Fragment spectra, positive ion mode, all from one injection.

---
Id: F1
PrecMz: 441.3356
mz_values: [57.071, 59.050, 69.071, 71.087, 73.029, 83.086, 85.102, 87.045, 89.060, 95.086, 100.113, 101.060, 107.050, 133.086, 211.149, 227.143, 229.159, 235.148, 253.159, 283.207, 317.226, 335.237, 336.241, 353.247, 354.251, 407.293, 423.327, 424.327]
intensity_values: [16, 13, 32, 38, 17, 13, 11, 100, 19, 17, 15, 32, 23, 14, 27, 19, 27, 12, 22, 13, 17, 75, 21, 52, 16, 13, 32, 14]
Precursor loses H2O to 423.327. By mass alone: 107.050 C7H7O+, 101.060 C5H9O2+, 100.113 C6H14N+, 95.086 C7H11+, 89.060 C4H9O2+, 87.045 C4H7O2+, 85.102 C6H13+, 83.086 C6H11+. Often a marker: 89.060 (polyethylene glycol unit); isomers are possible. No formula scored well. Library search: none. Elutes at 997 s.

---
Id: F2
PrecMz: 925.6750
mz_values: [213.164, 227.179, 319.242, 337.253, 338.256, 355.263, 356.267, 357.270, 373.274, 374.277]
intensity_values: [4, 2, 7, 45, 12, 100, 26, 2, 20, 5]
ion: ["C16H21+", null, "C24H31+", "C24H33O+", null, "C24H35O2+", null, null, "C24H37O3+", null]
Ion formula probably C56H93O10+. Elutes at 998 s.

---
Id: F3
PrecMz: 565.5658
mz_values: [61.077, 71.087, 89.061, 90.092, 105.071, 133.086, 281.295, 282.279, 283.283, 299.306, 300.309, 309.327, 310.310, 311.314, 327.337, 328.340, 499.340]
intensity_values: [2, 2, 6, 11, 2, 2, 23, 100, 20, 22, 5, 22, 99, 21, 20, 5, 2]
The ion is C36H73N2O2+. Elutes at 998 s.

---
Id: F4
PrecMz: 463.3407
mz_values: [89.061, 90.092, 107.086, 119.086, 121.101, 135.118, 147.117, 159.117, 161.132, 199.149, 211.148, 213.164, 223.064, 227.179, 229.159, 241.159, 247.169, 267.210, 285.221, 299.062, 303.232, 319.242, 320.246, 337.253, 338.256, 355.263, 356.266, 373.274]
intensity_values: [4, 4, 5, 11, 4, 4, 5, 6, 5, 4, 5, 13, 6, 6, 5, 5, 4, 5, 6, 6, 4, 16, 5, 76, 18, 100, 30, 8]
C28H47O5+; most likely C28H46O5 as [M+H]+. No structure assigned. Some main peaks are unassigned, so the spectrum may be mixed. Elutes at 999 s.

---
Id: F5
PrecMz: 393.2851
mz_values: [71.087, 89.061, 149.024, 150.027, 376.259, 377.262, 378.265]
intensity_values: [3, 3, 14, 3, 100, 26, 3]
ion: [null, null, "C8H5O3+", null, "C21H34N3O3+", null, null]
Ion formula probably C21H37N4O3+. Elutes at 1000 s.
Candidates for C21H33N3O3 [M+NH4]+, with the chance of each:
25% CC(C)(C)C(=O)Nc1cc(NC(=O)C(C)(C)C)cc(NC(=O)C(C)(C)C)c1
75% other

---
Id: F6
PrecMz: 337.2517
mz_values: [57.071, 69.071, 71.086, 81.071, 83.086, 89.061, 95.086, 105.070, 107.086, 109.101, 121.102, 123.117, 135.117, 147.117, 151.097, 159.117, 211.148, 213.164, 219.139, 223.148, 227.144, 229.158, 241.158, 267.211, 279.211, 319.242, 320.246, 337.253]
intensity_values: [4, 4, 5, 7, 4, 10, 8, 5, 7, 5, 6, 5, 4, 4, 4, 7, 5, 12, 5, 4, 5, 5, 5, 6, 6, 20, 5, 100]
ion: ["C4H9+", "C5H9+", "C5H11+", "C6H9+", "C6H11+", null, "C7H11+", "C8H9+", "C8H11+", "C8H13+", "C9H13+", "C9H15+", "C10H15+", "C11H15+", null, "C12H15+", "C16H19+", "C16H21+", null, null, "C16H19O+", null, null, "C20H27+", "C21H27+", null, null, "precursor"]
Ion formula probably C24H33O+. Possibly formed in the source. Elutes at 1000 s.

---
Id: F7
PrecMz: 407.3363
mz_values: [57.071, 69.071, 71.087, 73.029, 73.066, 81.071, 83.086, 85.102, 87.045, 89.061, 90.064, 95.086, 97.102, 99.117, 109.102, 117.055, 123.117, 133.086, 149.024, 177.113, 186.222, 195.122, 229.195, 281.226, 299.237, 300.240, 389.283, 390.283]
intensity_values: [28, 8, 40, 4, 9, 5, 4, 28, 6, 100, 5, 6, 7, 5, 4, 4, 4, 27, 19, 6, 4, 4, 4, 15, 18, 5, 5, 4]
ion: ["C4H9+", "C5H9+", "C5H11+", null, "C4H9O+", "C6H9+", "C6H11+", "C6H13+", "C4H7O2+", null, null, "C7H11+", "C7H13+", "C7H15+", null, "C5H9O3+", "C9H15+", null, null, null, null, null, null, null, null, null, null, null]
[M+H]+ of C22H46O6; probably Laureth-5, CCCCCCCCCCCCOCCOCCOCCOCCOCCO or a near isomer. Likely class: Organooxygen compounds. Elutes at 1000 s.
Candidates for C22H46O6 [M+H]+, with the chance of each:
78% Laureth-5, CCCCCCCCCCCCOCCOCCOCCOCCOCCO
22% other

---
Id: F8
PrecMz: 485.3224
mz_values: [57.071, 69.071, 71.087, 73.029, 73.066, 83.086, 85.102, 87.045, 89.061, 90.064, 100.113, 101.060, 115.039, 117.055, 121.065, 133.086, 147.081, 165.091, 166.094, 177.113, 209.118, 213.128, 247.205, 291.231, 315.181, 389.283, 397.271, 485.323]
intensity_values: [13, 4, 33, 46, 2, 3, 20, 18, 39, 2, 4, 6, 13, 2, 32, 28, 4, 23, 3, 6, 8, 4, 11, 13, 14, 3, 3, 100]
By mass alone: 133.086 C6H13O3+, 121.065 C8H9O+, 115.039 C5H7O3+, 101.060 C5H9O2+, 100.113 C6H14N+, 89.061 C4H9O2+, 87.045 C4H7O2+, 85.102 C6H13+, 83.086 C6H11+, 69.071 C5H9+. Often a marker: 133.086 (polyethylene glycol unit), 89.061 (polyethylene glycol unit); isomers are possible. No formula scored well. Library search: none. Elutes at 1000 s.

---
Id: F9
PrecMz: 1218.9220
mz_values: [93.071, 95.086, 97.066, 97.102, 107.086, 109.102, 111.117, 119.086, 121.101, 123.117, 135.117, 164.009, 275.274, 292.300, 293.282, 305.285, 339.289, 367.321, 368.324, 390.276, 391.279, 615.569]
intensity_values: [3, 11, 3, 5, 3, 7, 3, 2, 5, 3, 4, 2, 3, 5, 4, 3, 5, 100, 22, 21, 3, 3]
By mass alone: 109.102 C8H13+, 97.102 C7H13+, 95.086 C7H11+. No formula scored well. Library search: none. Elutes at 1001 s.

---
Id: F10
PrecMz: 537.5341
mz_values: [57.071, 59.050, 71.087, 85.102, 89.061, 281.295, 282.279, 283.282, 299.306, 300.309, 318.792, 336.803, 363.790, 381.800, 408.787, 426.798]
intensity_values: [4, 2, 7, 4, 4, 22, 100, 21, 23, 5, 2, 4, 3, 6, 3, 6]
The ion is C34H69N2O2+. Elutes at 1001 s.

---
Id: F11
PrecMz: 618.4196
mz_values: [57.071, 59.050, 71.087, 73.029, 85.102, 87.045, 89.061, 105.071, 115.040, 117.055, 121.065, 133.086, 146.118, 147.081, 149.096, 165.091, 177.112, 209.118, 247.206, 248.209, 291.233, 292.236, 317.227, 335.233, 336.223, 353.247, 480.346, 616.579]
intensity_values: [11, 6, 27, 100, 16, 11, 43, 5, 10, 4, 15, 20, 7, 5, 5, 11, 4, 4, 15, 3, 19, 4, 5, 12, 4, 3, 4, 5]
ion: ["C4H9+", "C3H7O+", "C5H11+", "C3H5O2+", "C6H13+", "C4H7O2+", "C4H9O2+", "C8H9+", "C5H7O3+", null, "C8H9O+", "C6H13O3+", null, "C10H11O+", "C10H13O+", "C10H13O2+", null, "C12H17O3+", "C17H27O+", null, "C19H31O2+", null, "C24H29+", null, null, null, null, null]
Ion formula probably C32H60NO10+. Elutes at 1001 s.
Candidates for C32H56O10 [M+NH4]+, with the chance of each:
10% CCCCCCCCCc1ccc(OCCOCCOCCOCCOCCOCCOCCOCCOC=O)cc1 (in silico)
4% CCCCCCCCCc1ccc(OCCOCCOCCOCCOCCOCCOCCOCCC(=O)O)cc1
86% other

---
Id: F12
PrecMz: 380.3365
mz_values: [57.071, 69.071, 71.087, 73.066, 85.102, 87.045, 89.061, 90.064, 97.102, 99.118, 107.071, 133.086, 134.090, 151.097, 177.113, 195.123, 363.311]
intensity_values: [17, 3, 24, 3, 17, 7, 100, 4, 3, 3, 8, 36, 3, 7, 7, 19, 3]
ion: ["C4H9+", null, "C5H11+", null, "C6H13+", "C4H7O2+", null, null, null, null, "C4H11O3+", null, null, "C6H15O4+", null, "C8H19O5+", null]
[M+NH4]+ of C20H42O5; probably 3,6,9,12-Tetraoxatetracosan-1-ol, CCCCCCCCCCCCOCCOCCOCCOCCO or a near isomer. Likely class: Organooxygen compounds. Elutes at 1001 s.
Candidates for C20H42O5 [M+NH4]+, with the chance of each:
80% 3,6,9,12-Tetraoxatetracosan-1-ol, CCCCCCCCCCCCOCCOCCOCCOCCO
5% 2-[2-[2-[2-(5-methylundecoxy)ethoxy]ethoxy]ethoxy]ethanol, CCCCCCC(C)CCCCOCCOCCOCCOCCO
15% other

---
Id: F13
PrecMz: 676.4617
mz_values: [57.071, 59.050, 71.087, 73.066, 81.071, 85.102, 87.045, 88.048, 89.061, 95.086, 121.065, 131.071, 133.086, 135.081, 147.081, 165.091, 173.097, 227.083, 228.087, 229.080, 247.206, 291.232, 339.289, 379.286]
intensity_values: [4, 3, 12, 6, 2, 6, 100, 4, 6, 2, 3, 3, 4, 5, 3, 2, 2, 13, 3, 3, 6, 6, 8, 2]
ion: ["C4H9+", null, "C5H11+", "C4H9O+", null, "C6H13+", "C4H7O2+", null, "C4H9O2+", null, null, null, null, "C9H11O+", null, null, null, null, null, null, "C17H27O+", null, "C21H39O3+", null]
[M+NH4]+ of C35H62O11; a weak lead is CCCCCCCCCc1ccc(OCCOCCOCCOCCOCCOCCOCCOCCOCCOC(C)=O)cc1 or something close to it. Likely class: Phenol ethers. Elutes at 1002 s.
Candidates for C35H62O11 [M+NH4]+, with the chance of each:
37% CCCCCCCCCc1ccc(OCCOCCOCCOCCOCCOCCOCCOCCOCCOC(C)=O)cc1
10% CCCCCCCCCc1ccc(OCCOCCOCCOCCOCCOCCOCCOCCOCCC(=O)OC)cc1
4% CCCCCCCCCc1ccc(OCCOCCOCCOCCOCCOCCOCCOCCOCCOCC=O)cc1
49% other

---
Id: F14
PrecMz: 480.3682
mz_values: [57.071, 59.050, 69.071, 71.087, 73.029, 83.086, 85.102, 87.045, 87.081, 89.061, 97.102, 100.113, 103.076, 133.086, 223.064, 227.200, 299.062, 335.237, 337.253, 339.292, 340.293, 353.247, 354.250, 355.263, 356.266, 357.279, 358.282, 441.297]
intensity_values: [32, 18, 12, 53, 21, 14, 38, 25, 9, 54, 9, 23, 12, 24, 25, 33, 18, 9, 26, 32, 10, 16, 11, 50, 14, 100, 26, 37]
ion: ["C4H9+", "C3H7O+", "C5H9+", "C5H11+", "C3H5O2+", "C6H11+", "C6H13+", "C4H7O2+", "C5H11O+", null, "C7H13+", null, "C5H11O2+", null, null, "C14H27O2+", null, null, null, null, null, null, null, null, null, null, null, null]
Ion formula probably C28H50NO5+. Elutes at 1002 s.

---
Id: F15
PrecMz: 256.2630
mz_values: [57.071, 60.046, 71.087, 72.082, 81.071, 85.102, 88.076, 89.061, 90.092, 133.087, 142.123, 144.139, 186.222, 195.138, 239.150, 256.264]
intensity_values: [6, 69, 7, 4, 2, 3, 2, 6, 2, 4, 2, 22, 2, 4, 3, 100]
ion: ["C4H9+", "C2H6NO+", "C5H11+", "C4H10N+", null, "C6H13+", null, null, null, null, null, "C8H18NO+", null, null, null, "precursor"]
C16H34NO+; most likely C16H33NO as [M+H]+. No structure assigned. Elutes at 1003 s.
Candidates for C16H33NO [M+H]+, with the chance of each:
16% N-tetradecylacetamide, CCCCCCCCCCCCCCNC(C)=O
4% N-tetradecan-2-ylacetamide, CCCCCCCCCCCCC(C)NC(C)=O
80% other

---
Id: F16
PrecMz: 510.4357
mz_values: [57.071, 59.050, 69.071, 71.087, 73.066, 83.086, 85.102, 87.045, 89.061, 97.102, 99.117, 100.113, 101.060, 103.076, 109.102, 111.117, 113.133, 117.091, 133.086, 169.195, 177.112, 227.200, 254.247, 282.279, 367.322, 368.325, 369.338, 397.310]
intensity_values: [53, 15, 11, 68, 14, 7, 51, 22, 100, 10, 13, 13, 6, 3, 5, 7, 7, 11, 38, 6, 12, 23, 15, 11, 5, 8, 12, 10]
ion: ["C4H9+", "C3H7O+", "C5H9+", "C5H11+", "C4H9O+", "C6H11+", "C6H13+", "C4H7O2+", null, "C7H13+", "C7H15+", null, "C5H9O2+", null, "C8H13+", "C8H15+", "C8H17+", "C6H13O2+", null, "C12H25+", null, null, null, null, null, null, null, null]
[M+NH4]+ of C27H56O7; a weak lead is CCCCCCCCCCCCCCCOCCOCCOCCOCCOCCOCCO or something close to it. Likely class: Organooxygen compounds. Elutes at 1003 s.
Candidates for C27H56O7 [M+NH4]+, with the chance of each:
36% CCCCCCCCCCCCCCCOCCOCCOCCOCCOCCOCCO
5% CCCCCCCCCCCCOCCOCCOCCOCCOCCOCCOC(C)C
59% other

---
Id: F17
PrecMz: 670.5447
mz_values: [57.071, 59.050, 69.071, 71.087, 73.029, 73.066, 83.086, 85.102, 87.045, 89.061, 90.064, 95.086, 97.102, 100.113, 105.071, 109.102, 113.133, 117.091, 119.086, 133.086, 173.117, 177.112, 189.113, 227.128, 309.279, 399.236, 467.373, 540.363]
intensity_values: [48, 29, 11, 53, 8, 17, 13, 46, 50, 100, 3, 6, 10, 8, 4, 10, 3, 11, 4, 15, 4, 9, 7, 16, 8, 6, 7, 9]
ion: ["C4H9+", "C3H7O+", "C5H9+", "C5H11+", "C3H5O2+", "C4H9O+", "C6H11+", "C6H13+", "C4H7O2+", null, null, "C7H11+", "C7H13+", null, null, "C8H13+", null, "C6H13O2+", null, null, null, null, "C9H17O4+", null, "C20H37O2+", null, null, null]
C35H76NO10+; most likely C35H72O10 as [M+NH4]+. No structure assigned. Likely class: Organooxygen compounds. Elutes at 1004 s.
Candidates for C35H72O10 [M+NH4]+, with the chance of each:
7% CCCCCCCCCCCCOCC(C)OCC(C)OCC(C)OCC(C)OCC(C)OCCOCCOCCOCCO
7% CCCCCCCCCCCCOCCOCCOCCOCCOCCOCCOCCOCCOCCOCCCCC
5% CCCCCCCCCCCCOCCOCCOCCOCCOC(C)COC(C)COC(C)COC(C)COC(C)CO
5% CCCCCCCCCCCCOCCOCCOCCOCCOCCOCCOCCOCCOCCOCC(C)CC
76% other

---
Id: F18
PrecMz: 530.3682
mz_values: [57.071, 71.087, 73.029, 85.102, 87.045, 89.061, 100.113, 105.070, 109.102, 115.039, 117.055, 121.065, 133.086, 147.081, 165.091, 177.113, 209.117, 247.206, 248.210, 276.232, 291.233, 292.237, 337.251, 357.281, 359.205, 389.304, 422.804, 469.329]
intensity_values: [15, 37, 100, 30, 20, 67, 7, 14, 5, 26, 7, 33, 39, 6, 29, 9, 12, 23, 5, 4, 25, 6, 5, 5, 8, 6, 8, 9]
ion: ["C4H9+", "C5H11+", "C3H5O2+", "C6H13+", "C4H7O2+", null, null, "C8H9+", "C8H13+", "C5H7O3+", "C5H9O3+", "C8H9O+", null, "C10H11O+", "C10H13O2+", null, "C12H17O3+", "C17H27O+", null, "C18H30NO+", "C19H31O2+", null, null, null, null, null, null, null]
Tentatively CCCCCCCCCc1ccc(OCCOCCOCCOCCOCCOCCC(=O)O)cc1 (C28H48O8, [M+NH4]+). Elutes at 1004 s.
Candidates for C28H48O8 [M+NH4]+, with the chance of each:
57% CCCCCCCCCc1ccc(OCCOCCOCCOCCOCCOCCC(=O)O)cc1
7% CCCCCCCCCc1ccc(OCCOCCOCCOCCOCCOCC(=O)OC)cc1
36% other

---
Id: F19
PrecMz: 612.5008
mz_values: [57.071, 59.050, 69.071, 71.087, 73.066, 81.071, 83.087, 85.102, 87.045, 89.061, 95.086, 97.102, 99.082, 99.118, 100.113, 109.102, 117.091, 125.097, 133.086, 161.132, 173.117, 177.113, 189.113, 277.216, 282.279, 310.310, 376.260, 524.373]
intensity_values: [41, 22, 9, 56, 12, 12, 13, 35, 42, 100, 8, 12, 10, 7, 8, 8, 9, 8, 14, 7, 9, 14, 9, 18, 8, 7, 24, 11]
ion: ["C4H9+", "C3H7O+", "C5H9+", "C5H11+", "C4H9O+", "C6H9+", "C6H11+", "C6H13+", "C4H7O2+", null, "C7H11+", "C7H13+", "C6H11O+", "C7H15+", null, "C8H13+", "C6H13O2+", "C8H13O+", null, "C12H17+", "C9H17O3+", null, "C9H17O4+", null, "C18H36NO+", null, null, null]
[M+NH4]+ of C32H66O9; a weak lead is CCCCCCCCCCCCCCCCOCCOCCOCCOCCOCCOCCOCCOCCO or something close to it. Likely class: Organooxygen compounds. Elutes at 1004 s.
Candidates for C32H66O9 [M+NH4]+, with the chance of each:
24% CCCCCCCCCCCCCCCCOCCOCCOCCOCCOCCOCCOCCOCCO
8% CCCCCCCCCCCCCCOCC(C)OCC(C)OCCOCCOCCOCCOCCOCCO
3% CCCCCCCCCCCCCCCOCC(C)OCCOCCOCCOCCOCCOCCOCCO
65% other

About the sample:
Sample origin: Fusarium fujikuroi
MS platform: Q Exactive
Treatment: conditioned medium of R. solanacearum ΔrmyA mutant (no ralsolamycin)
Material: culture extract
Medium: low-nitrogen ICI medium (6 mM NH4NO3)
Dataset: Fusarium
